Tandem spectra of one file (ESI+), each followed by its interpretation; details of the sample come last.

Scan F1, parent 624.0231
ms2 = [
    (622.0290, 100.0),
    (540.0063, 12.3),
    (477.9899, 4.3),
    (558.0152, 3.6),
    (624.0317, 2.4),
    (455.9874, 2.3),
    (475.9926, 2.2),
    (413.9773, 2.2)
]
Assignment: Likely inorganic or metal-containing ion. A better scan would help confirm this. Confidence 0.74. Eluted at 0.0 min.

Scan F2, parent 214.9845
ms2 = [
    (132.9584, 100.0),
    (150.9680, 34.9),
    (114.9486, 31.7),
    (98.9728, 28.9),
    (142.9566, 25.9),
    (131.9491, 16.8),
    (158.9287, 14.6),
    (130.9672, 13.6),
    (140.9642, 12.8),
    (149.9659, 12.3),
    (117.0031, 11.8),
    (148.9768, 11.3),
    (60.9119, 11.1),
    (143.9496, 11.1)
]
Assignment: Likely inorganic or metal-containing ion. A better scan would help confirm this. Confidence 0.78. Eluted at 0.1 min.

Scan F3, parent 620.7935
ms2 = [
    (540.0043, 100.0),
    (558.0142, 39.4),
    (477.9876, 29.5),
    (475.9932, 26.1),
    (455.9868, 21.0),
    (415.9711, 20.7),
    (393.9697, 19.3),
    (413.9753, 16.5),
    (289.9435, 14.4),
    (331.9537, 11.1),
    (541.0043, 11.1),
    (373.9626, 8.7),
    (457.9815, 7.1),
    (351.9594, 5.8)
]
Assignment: Likely inorganic or metal-containing ion. Confidence 0.80. Eluted at 0.2 min.

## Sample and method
Acquired on: impact
Run details: material: sea surface water; extract: C18 solid-phase filter; method: injection 20 uL
Title: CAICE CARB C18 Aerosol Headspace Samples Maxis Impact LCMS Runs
Keywords: CAICE
Repository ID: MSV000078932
